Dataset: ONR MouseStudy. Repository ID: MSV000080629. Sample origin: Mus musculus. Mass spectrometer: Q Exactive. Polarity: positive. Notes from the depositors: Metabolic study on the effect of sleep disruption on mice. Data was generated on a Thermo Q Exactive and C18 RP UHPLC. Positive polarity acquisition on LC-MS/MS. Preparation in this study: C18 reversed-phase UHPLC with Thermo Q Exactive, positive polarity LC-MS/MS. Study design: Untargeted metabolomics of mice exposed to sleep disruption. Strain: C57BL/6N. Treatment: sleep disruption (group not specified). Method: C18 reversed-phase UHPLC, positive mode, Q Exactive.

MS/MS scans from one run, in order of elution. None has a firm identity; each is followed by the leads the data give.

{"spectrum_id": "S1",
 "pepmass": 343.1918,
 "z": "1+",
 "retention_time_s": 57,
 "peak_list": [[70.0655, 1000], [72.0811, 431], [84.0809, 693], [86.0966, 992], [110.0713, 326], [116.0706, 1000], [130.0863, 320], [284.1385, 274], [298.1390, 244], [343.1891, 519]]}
Fragments with one fitting formula: 116.0706 C5H10NO2+, 86.0966 C5H12N+, 84.0809 C5H10N+, 72.0811 C4H10N+, 70.0655 C4H8N+. Commonly read as 86.0966 (leucine or isoleucine immonium), 84.0809 (lysine or pipecolate immonium), 70.0655 (proline immonium), though other structures fit.

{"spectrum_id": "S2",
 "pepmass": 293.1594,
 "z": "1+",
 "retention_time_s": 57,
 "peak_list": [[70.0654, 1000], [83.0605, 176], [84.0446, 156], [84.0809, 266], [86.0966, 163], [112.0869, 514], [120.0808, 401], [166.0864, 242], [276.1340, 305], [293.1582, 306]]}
Losses from the precursor: NH3 to 276.1340. Tentative formulas, best first: C14H21N4O3+ (93% of fragment height). If right, neutral C14H20N4O3, [M+H]+. Under C14H21N4O3+: fragments: 276.1340 C14H18N3O3+, 166.0864 C9H12NO2+, 120.0808 C8H10N+, 112.0869 C5H10N3+, 86.0966 C5H12N+, 84.0809 C5H10N+, 84.0446 C4H6NO+, 83.0605 C4H7N2+, 70.0654 C4H8N+.

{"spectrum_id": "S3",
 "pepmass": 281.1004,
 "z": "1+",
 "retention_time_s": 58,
 "peak_list": [[72.0811, 210, "C4H10N+"], [84.0809, 581, "C5H10N+"], [86.0965, 291], [88.0394, 231, "C3H6NO2+"], [118.0320, 268], [120.0807, 1000], [136.0611, 689], [162.0402, 457, "C6H4N5O+ from *C(=O)Nc1ncnc2nc[nH]c12"], [166.0863, 533], [281.0977, 461, "C10H13N6O4+ (precursor)"]]}
[M+H]+ of C10H12N6O4, probably 3-hydroxy-2-(7H-purin-6-ylcarbamoylamino)butanoic acid, CC(O)C(NC(=O)Nc1ncnc2nc[nH]c12)C(=O)O.
Chance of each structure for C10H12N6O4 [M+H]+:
3-hydroxy-2-(7H-purin-6-ylcarbamoylamino)butanoic acid, CC(O)C(NC(=O)Nc1ncnc2nc[nH]c12)C(=O)O 0.71
none of these 0.29

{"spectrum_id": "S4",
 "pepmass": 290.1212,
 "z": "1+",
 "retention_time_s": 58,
 "peak_list": [[72.0811, 498, "C4H10N+"], [74.0603, 569, "C3H8NO+"], [84.0809, 523, "C5H10N+"], [86.0602, 505, "C4H8NO+"], [86.0965, 808, "C5H12N+"], [105.0699, 523, "C8H9+"], [132.0655, 1000, "C5H10NO3+"], [159.0766, 522], [180.1019, 527, "C10H14NO2+"], [244.1180, 740, "C11H18NO5+"]]}
Ion formula probably C12H20NO7+. A better scan would help confirm this.

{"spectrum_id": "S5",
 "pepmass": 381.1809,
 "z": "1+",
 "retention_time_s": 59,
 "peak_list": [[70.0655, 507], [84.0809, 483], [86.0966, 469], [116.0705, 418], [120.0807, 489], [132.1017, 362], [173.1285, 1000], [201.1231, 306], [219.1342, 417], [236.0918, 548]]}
Fragments with one fitting formula: 120.0807 C8H10N+, 116.0705 C5H10NO2+, 86.0966 C5H12N+, 84.0809 C5H10N+, 70.0655 C4H8N+. Commonly read as 120.0807 (phenylalanine immonium), 86.0966 (leucine or isoleucine immonium), 84.0809 (lysine or pipecolate immonium), though other structures fit. Tentative formulas, best first: C22H25N2O4+ (92% of fragment height).

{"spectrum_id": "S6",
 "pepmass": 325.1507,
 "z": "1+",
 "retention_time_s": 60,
 "peak_list": [[70.0654, 510, "C4H8N+"], [84.0809, 333, "C5H10N+"], [86.0965, 223, "C5H12N+"], [116.0706, 183, "C5H10NO2+"], [120.0808, 231, "C8H10N+"], [166.0611, 1000, "C7H8N3O2+"], [183.1490, 156, "C10H19N2O+"], [211.1439, 164, "C11H19N2O2+"], [213.1233, 459, "C10H17N2O3+"], [325.1488, 162, "C14H21N4O5+ (precursor)"]]}
Ion formula probably C14H21N4O5+.

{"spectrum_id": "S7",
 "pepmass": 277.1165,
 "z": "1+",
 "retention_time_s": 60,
 "peak_list": [[70.0654, 311, "C4H8N+"], [72.0811, 553, "C4H10N+"], [84.0445, 292, "C4H6NO+"], [84.0809, 644, "C5H10N+"], [86.0965, 397, "C5H12N+"], [120.0808, 534, "C8H10N+"], [166.0862, 307, "C9H12NO2+"], [190.1224, 510, "C12H16NO+"], [206.1177, 1000, "C12H16NO2+"], [277.1181, 470, "C14H17N2O4+ (precursor)"]]}
Likely formula C14H16N2O4 ([M+H]+, ion C14H17N2O4+).

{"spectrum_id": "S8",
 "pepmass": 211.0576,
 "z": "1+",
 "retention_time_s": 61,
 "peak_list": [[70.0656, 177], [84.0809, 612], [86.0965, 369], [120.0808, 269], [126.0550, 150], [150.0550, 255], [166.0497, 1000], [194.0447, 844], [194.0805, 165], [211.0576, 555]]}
Unassigned.

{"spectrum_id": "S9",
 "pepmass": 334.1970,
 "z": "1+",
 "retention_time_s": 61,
 "peak_list": [[70.0654, 238, "C4H8N+"], [74.0603, 399, "C3H8NO+"], [84.0809, 602, "C5H10N+"], [86.0965, 669, "C5H12N+"], [129.1022, 232, "C6H13N2O+"], [130.0863, 1000, "C6H12NO2+"], [157.0973, 265, "C7H13N2O2+"], [175.1077, 650, "C7H15N2O3+"], [203.1026, 577, "C8H15N2O4+"], [272.1604, 225, "C12H22N3O4+"]]}
[M+H]+ of C14H27N3O6; a weak lead is Thr-Thr-Leu, CC(C)CC(NC(=O)C(NC(=O)C(N)C(C)O)C(C)O)C(=O)O or something close to it.
Chance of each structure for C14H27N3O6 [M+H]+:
Thr-Thr-Leu, CC(C)CC(NC(=O)C(NC(=O)C(N)C(C)O)C(C)O)C(=O)O 0.19
Thr-Thr-Ile, CCC(C)C(NC(=O)C(NC(=O)C(N)C(C)O)C(C)O)C(=O)O 0.07
none of these 0.74

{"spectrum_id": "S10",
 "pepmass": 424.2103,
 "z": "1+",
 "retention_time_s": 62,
 "peak_list": [[70.0654, 261, "C4H8N+"], [72.0811, 220, "C4H10N+"], [84.0809, 492, "C5H10N+"], [86.0965, 1000, "C5H12N+"], [110.0712, 178, "C5H8N3+"], [128.1070, 345, "C7H14NO+"], [129.1021, 299, "C6H13N2O+"], [136.0757, 939, "C8H10NO+"], [249.1600, 408, "C14H21N2O2+"], [277.1533, 171, "C15H21N2O3+"]]}
[M+H]+ of C20H29N3O7; a weak lead is Ile-Tyr-Glu, CCC(C)C(N)C(=O)NC(Cc1ccc(O)cc1)C(=O)NC(CCC(=O)O)C(=O)O or something close to it.
Chance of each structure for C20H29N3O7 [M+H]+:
Ile-Tyr-Glu, CCC(C)C(N)C(=O)NC(Cc1ccc(O)cc1)C(=O)NC(CCC(=O)O)C(=O)O 0.43
Leu-Tyr-Glu, CC(C)CC(N)C(=O)NC(Cc1ccc(O)cc1)C(=O)NC(CCC(=O)O)C(=O)O 0.07
none of these 0.50

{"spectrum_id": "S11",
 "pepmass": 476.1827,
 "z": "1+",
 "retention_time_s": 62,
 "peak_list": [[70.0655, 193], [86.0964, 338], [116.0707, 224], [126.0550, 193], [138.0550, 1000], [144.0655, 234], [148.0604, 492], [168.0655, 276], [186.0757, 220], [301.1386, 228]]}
Fragments with one fitting formula: 144.0655 C6H10NO3+, 116.0707 C5H10NO2+, 86.0964 C5H12N+, 70.0655 C4H8N+. Commonly read as 86.0964 (leucine or isoleucine immonium), 70.0655 (proline immonium), though other structures fit.

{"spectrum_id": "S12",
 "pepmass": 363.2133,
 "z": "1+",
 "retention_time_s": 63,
 "peak_list": [[72.0811, 284, "C4H10N+"], [74.0603, 122, "C3H8NO+"], [84.0808, 130, "C5H10N+"], [86.0965, 368, "C5H12N+"], [150.0914, 212, "C9H12NO+"], [164.1071, 287, "C10H14NO+"], [186.1122, 134, "C9H16NO3+"], [200.1279, 283, "C10H18NO3+"], [309.1801, 1000, "C16H25N2O4+"], [310.1834, 215]]}
Likely formula C16H30N2O7 ([M+H]+, ion C16H31N2O7+).

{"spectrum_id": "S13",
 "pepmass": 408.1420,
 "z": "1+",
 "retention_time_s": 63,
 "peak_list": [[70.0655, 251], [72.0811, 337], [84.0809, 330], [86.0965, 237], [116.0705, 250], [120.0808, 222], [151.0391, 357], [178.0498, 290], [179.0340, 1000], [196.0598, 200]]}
Fragments with one fitting formula: 120.0808 C8H10N+, 116.0705 C5H10NO2+, 86.0965 C5H12N+, 84.0809 C5H10N+, 72.0811 C4H10N+, 70.0655 C4H8N+. Commonly read as 120.0808 (phenylalanine immonium), 86.0965 (leucine or isoleucine immonium), 84.0809 (lysine or pipecolate immonium), though other structures fit.

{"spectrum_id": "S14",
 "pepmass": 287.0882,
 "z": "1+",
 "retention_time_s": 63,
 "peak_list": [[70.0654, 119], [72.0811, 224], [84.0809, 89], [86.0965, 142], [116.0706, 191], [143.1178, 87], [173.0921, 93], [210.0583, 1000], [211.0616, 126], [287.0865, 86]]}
Tentative formulas, best first: C12H19N2O2S2+ (88% of fragment height). If right, neutral C12H18N2O2S2, [M+H]+. Under C12H19N2O2S2+: fragments: 210.0583 C10H12NO2S+, 143.1178 C7H15N2O+, 116.0706 C5H10NO2+, 86.0965 C5H12N+, 84.0809 C5H10N+, 72.0811 C4H10N+, 70.0654 C4H8N+.

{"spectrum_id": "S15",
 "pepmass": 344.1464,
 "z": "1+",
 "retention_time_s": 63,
 "peak_list": [[70.0291, 261, "C3H4NO+"], [70.0654, 344, "C4H8N+"], [72.0811, 288, "C4H10N+"], [84.0809, 325, "C5H10N+"], [86.0965, 1000, "C5H12N+"], [116.0706, 219, "C5H10NO2+"], [136.0755, 212, "C8H10NO+"], [185.0556, 219, "C7H9N2O4+"], [284.1385, 207, "C13H20N2O5+•"], [298.1394, 292, "C13H20N3O5+"]]}
Likely formula C14H21N3O7 ([M+H]+, ion C14H22N3O7+). A better scan would help confirm this.

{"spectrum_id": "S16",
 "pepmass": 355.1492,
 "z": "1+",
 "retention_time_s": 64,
 "peak_list": [[70.0654, 509, "C4H8N+"], [72.0811, 579, "C4H10N+"], [84.0809, 981, "C5H10N+"], [86.0965, 364, "C5H12N+"], [126.0550, 424, "C6H8NO2+"], [138.0551, 427, "C7H8NO2+"], [146.0634, 644], [154.0322, 1000], [301.1212, 506], [337.1392, 436, "C16H21N2O6+"]]}
Likely formula C16H22N2O7 ([M+H]+, ion C16H23N2O7+).

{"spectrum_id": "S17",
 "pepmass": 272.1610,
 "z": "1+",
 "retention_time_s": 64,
 "peak_list": [[70.0654, 625, "C4H8N+"], [72.0810, 429, "C4H10N+"], [84.0808, 629, "C5H10N+"], [86.0965, 564, "C5H12N+"], [100.0756, 784, "C5H10NO+"], [116.0706, 1000, "C5H10NO2+"], [129.1022, 591, "C6H13N2O+"], [171.1492, 270, "C9H19N2O+"], [212.1758, 456], [226.0712, 303]]}
Ion formula probably C12H22N3O4+. A better scan would help confirm this.

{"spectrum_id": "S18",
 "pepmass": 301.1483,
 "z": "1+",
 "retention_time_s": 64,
 "peak_list": [[70.0654, 117, "C4H8N+"], [72.0811, 90, "C4H10N+"], [84.0809, 102, "C5H10N+"], [86.0965, 436, "C5H12N+"], [114.0662, 1000, "C4H8N3O+"], [116.0706, 195], [128.0705, 81, "C6H10NO2+"], [142.0863, 110, "C7H12NO2+"], [199.1805, 105], [301.1504, 76, "C12H21N4O5+ (precursor)"]]}
Likely formula C12H20N4O5 ([M+H]+, ion C12H21N4O5+).

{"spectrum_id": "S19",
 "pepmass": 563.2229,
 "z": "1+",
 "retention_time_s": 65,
 "peak_list": [[84.0809, 1000, "C5H10N+"], [86.0965, 218, "C5H12N+"], [107.0492, 145, "C7H7O+"], [128.0708, 233, "C6H10NO2+"], [130.0862, 851, "C6H12NO2+"], [147.1127, 167, "C6H15N2O2+"], [239.0706, 259, "C15H11O3+"], [269.0804, 291, "C16H13O4+"], [545.2146, 201, "C27H33N2O10+"], [563.2232, 441, "C27H35N2O11+ (precursor)"]]}
Likely formula C27H34N2O11 ([M+H]+, ion C27H35N2O11+).

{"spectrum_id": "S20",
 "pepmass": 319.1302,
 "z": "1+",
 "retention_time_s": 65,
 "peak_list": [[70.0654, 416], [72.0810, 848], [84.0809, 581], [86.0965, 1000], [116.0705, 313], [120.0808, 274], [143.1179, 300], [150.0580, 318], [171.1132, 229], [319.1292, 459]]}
Fragments with one fitting formula: 120.0808 C8H10N+, 116.0705 C5H10NO2+, 86.0965 C5H12N+, 84.0809 C5H10N+, 72.0810 C4H10N+, 70.0654 C4H8N+. Commonly read as 120.0808 (phenylalanine immonium), 84.0809 (lysine or pipecolate immonium), 70.0654 (proline immonium), though other structures fit. Tentative formulas, best first: C13H23N2O5S+ (96% of fragment height).

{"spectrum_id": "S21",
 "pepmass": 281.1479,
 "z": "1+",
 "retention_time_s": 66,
 "peak_list": [[72.0810, 1000, "C4H10N+"], [84.0809, 300, "C5H10N+"], [86.0965, 210, "C5H12N+"], [118.0320, 320], [120.0808, 506, "C8H10N+"], [136.0757, 164, "C8H10NO+"], [160.0791, 183], [164.0932, 753], [166.0863, 296, "C9H12NO2+"], [182.0811, 164, "C9H12NO3+"]]}
Ion formula probably C14H21N2O4+. A better scan would help confirm this.

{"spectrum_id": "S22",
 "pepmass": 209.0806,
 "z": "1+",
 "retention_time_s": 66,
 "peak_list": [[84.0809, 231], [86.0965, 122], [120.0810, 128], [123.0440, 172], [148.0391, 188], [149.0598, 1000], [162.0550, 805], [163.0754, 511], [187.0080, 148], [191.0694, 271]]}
Losses from the precursor: H2O to 191.0694, CH2O2 to 163.0754, C2H4O2 to 149.0598.

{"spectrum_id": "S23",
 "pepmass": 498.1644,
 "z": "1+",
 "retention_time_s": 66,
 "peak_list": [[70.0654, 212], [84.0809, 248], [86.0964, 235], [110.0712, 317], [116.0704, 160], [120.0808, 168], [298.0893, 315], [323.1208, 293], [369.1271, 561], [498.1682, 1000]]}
Fragments with one fitting formula: 120.0808 C8H10N+, 116.0704 C5H10NO2+, 86.0964 C5H12N+, 84.0809 C5H10N+, 70.0654 C4H8N+. Commonly read as 120.0808 (phenylalanine immonium), 86.0964 (leucine or isoleucine immonium), 84.0809 (lysine or pipecolate immonium), though other structures fit.

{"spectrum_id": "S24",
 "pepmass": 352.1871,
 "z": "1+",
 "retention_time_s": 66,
 "peak_list": [[70.0655, 307, "C4H8N+"], [72.0811, 552, "C4H10N+"], [84.0809, 438, "C5H10N+"], [86.0966, 389, "C5H12N+"], [120.0808, 1000, "C8H10N+"], [136.0758, 508, "C8H10NO+"], [143.1179, 471, "C7H15N2O+"], [162.0551, 483, "C9H8NO2+"], [171.1130, 187, "C8H15N2O2+"], [220.1180, 292, "C9H18NO5+"]]}
Likely formula C17H25N3O5 ([M+H]+, ion C17H26N3O5+). A better scan would help confirm this.
Chance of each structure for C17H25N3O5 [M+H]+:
Val-Ala-Tyr, CC(NC(=O)C(N)C(C)C)C(=O)NC(Cc1ccc(O)cc1)C(=O)O 0.26
none of these 0.74

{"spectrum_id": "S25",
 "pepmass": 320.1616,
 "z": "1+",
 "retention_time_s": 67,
 "peak_list": [[70.0654, 590, "C4H8N+"], [72.0811, 1000, "C4H10N+"], [84.0809, 933, "C5H10N+"], [86.0965, 884, "C5H12N+"], [110.0713, 351, "C5H8N3+"], [116.0706, 423, "C5H10NO2+"], [143.1174, 380, "C7H15N2O+"], [150.0582, 312], [275.1868, 784], [320.1579, 647, "C16H22N3O4+ (precursor)"]]}
Ion formula probably C16H22N3O4+.

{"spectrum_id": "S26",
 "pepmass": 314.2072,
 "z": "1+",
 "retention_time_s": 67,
 "peak_list": [[70.0655, 244, "C4H8N+"], [72.0811, 380, "C4H10N+"], [84.0809, 260, "C5H10N+"], [86.0966, 122, "C5H12N+"], [114.0662, 416, "C4H8N3O+"], [116.0706, 494, "C5H10NO2+"], [171.1492, 205, "C9H19N2O+"], [209.0269, 142], [269.1856, 334, "C14H25N2O3+"], [314.2068, 1000, "C15H28N3O4+ (precursor)"]]}
Likely formula C15H27N3O4 ([M+H]+, ion C15H28N3O4+).
Chance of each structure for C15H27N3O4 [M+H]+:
Val-Val-Pro, CC(C)C(N)C(=O)NC(C(=O)N1CCCC1C(=O)O)C(C)C 0.46
none of these 0.54

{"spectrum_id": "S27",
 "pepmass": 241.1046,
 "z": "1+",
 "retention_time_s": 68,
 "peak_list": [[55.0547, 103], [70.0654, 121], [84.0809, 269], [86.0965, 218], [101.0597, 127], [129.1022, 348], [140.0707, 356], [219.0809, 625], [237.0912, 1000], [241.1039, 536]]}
Fragments with one fitting formula: 86.0965 C5H12N+, 84.0809 C5H10N+, 70.0654 C4H8N+, 55.0547 C4H7+. Commonly read as 86.0965 (leucine or isoleucine immonium), 84.0809 (lysine or pipecolate immonium), though other structures fit.

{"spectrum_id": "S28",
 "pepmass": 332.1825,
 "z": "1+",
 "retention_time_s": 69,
 "peak_list": [[72.0811, 1000, "C4H10N+"], [84.0809, 833, "C5H10N+"], [86.0965, 632, "C5H12N+"], [102.0549, 392, "C4H8NO2+"], [114.0662, 526, "C4H8N3O+"], [123.0440, 988, "C7H7O2+"], [128.0705, 295, "C6H10NO2+"], [155.0815, 275, "C7H11N2O2+"], [173.0921, 686, "C7H13N2O3+"], [201.0867, 413, "C8H13N2O4+"]]}
Ion formula probably C14H26N3O6+. A better scan would help confirm this.

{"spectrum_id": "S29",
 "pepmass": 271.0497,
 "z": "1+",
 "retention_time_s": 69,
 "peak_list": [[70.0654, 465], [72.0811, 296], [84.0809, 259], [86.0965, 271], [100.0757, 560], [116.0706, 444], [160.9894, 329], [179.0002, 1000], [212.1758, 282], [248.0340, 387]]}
Probably not a sample metabolite as such: iron adduct ion, FeC10H17NO4+.

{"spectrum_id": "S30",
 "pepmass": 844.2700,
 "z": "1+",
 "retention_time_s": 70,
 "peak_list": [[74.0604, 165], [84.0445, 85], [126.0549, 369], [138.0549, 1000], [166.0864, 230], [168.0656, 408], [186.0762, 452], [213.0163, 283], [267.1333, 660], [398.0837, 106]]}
Fragments with one fitting formula: 84.0445 C4H6NO+, 74.0604 C3H8NO+.

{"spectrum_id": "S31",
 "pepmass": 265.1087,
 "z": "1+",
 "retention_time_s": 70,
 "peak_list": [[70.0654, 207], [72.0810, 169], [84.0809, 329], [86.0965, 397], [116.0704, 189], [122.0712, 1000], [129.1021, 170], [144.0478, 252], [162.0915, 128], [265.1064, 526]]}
Fragments with one fitting formula: 86.0965 C5H12N+, 84.0809 C5H10N+, 72.0810 C4H10N+, 70.0654 C4H8N+. Commonly read as 86.0965 (leucine or isoleucine immonium), 84.0809 (lysine or pipecolate immonium), 70.0654 (proline immonium), though other structures fit. Tentative formulas, best first: C15H13N4O+ (69% of fragment height).

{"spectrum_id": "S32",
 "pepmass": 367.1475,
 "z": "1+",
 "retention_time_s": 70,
 "peak_list": [[72.0811, 204, "C4H10N+"], [84.0808, 201, "C5H10N+"], [110.0712, 330], [114.0549, 349, "C5H8NO2+"], [142.0499, 1000, "C6H8NO3+"], [159.1128, 252, "C7H15N2O2+"], [188.0705, 209, "C11H10NO2+"], [229.0972, 238, "C13H13N2O2+"], [230.0811, 343, "C13H12NO3+"], [367.1514, 216, "C17H23N2O7+ (precursor)"]]}
Likely formula C17H22N2O7 ([M+H]+, ion C17H23N2O7+).

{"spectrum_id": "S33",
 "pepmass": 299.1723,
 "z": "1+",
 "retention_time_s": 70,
 "peak_list": [[70.0655, 527, "C4H8N+"], [72.0810, 238, "C4H10N+"], [84.0809, 1000, "C5H10N+"], [86.0965, 968, "C5H12N+"], [110.0713, 256], [116.0705, 236, "C5H10NO2+"], [122.0713, 203], [130.0862, 498, "C6H12NO2+"], [156.0766, 162], [170.0963, 521, "C12H12N+"]]}
Ion formula probably C18H23N2O2+.

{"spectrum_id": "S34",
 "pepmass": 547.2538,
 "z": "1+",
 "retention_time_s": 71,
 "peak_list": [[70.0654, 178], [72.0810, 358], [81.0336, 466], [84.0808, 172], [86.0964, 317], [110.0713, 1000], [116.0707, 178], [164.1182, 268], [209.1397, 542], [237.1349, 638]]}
Fragments with one fitting formula: 116.0707 C5H10NO2+, 86.0964 C5H12N+, 84.0808 C5H10N+, 72.0810 C4H10N+, 70.0654 C4H8N+. Commonly read as 86.0964 (leucine or isoleucine immonium), 84.0808 (lysine or pipecolate immonium), 70.0654 (proline immonium), though other structures fit.
